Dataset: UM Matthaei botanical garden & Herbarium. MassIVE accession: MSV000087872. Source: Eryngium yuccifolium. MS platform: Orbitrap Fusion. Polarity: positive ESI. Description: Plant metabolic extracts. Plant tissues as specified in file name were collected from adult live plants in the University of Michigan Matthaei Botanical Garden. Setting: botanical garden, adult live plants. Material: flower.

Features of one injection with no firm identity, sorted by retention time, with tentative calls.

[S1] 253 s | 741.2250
71.050|66(C4H7O+)  83.049|190(C5H7O+)  85.029|360(C4H5O2+)  97.029|90(C5H5O2+)  111.044|105(C6H7O2+)  127.039|87(C6H7O3+)  129.054|225(C6H9O3+)  145.049|137(C6H9O4+)  237.944|32  287.054|999(C15H11O6+)  334.658|62  334.697|82  379.069|50  433.115|100(C21H21O10+)
What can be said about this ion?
Tentatively CC1OC(Oc2c(-c3ccc(O)cc3)oc3cc(OC4OC(CO)C(O)C(O)C4OC4OC(C)C(O)C(O)C4O)cc(O)c3c2=O)C(O)C(O)C1O or a related isomer (C33H40O19, [M+H]+). (p = 0.52).
Ranked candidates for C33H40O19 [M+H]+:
- Kaempferol-3-Glucoside-2''-Rhamnoside-7-Rhamnoside, CC1OC(Oc2cc(O)c3c(=O)c(OC4OC(CO)C(O)C(O)C4OC4OC(C)C(O)C(O)C4O)c(-c4ccc(O)cc4)oc3c2)C(O)C(O)C1O: 0.16
- CC1OC(Oc2cc(O)c3c(=O)c(OC4OC(C)C(O)C(O)C4OC4OC(CO)C(O)C(O)C4O)c(-c4ccc(O)cc4)oc3c2)C(O)C(O)C1O: 0.10
- CC1OC(Oc2c(-c3ccc(O)cc3)oc3cc(OC4OC(CO)C(O)C(O)C4OC4OC(C)C(O)C(O)C4O)cc(O)c3c2=O)C(O)C(O)C1O: 0.09
- CC1OC(Oc2cc(O)c3c(=O)c(OC4OC(C)C(OC5OC(CO)C(O)C(O)C5O)C(O)C4O)c(-c4ccc(O)cc4)oc3c2)C(O)C(O)C1O: 0.08
- none of these: 0.57

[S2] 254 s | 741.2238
69.034|51(C4H5O+)  71.050|72(C4H7O+)  83.050|158(C5H7O+)  85.029|455(C4H5O2+)  97.029|73(C5H5O2+)  99.045|40  111.044|146(C6H7O2+)  127.039|134(C6H7O3+)  129.055|144(C6H9O3+)  145.049|144(C6H9O4+)  147.065|45(C6H11O4+)  287.054|999(C15H11O6+)  334.673|73  433.113|124(C21H21O10+)
Best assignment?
Tentatively CC1OC(Oc2c(-c3ccc(O)cc3)oc3cc(OC4OC(CO)C(O)C(O)C4OC4OC(C)C(O)C(O)C4O)cc(O)c3c2=O)C(O)C(O)C1O or a related isomer (C33H40O19, [M+H]+). Class: Flavonoids. (p = 0.52).
Ranked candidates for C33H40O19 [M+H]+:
- Kaempferol-3-Glucoside-2''-Rhamnoside-7-Rhamnoside, CC1OC(Oc2cc(O)c3c(=O)c(OC4OC(CO)C(O)C(O)C4OC4OC(C)C(O)C(O)C4O)c(-c4ccc(O)cc4)oc3c2)C(O)C(O)C1O: 0.16
- CC1OC(Oc2cc(O)c3c(=O)c(OC4OC(C)C(O)C(O)C4OC4OC(CO)C(O)C(O)C4O)c(-c4ccc(O)cc4)oc3c2)C(O)C(O)C1O: 0.10
- CC1OC(Oc2c(-c3ccc(O)cc3)oc3cc(OC4OC(CO)C(O)C(O)C4OC4OC(C)C(O)C(O)C4O)cc(O)c3c2=O)C(O)C(O)C1O: 0.09
- CC1OC(Oc2cc(O)c3c(=O)c(OC4OC(C)C(OC5OC(CO)C(O)C(O)C5O)C(O)C4O)c(-c4ccc(O)cc4)oc3c2)C(O)C(O)C1O: 0.08
- none of these: 0.57

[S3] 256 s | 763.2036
151.037|50(C6H8NaO3+)  203.053|127(C6H12NaO6+)  331.099|999(C12H20NaO9+)  617.147|119(C27H30NaO15+)  763.204|231(precursor)
Identity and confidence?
Ion C33H40NaO19+, likely [M+Na]+ of C33H40O19; structure open. (p = 0.98).
Ranked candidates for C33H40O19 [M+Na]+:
- CC1OC(Oc2cc(O)c3c(=O)c(OC4OC(C)C(OC5OC(CO)C(O)C(O)C5O)C(O)C4O)c(-c4ccc(O)cc4)oc3c2)C(O)C(O)C1O: 0.13
- CC1OC(Oc2cc(O)c3c(=O)c(OC4OC(C)C(O)C(OC5OC(CO)C(O)C(O)C5O)C4O)c(-c4ccc(O)cc4)oc3c2)C(O)C(O)C1O: 0.03
- none of these: 0.84
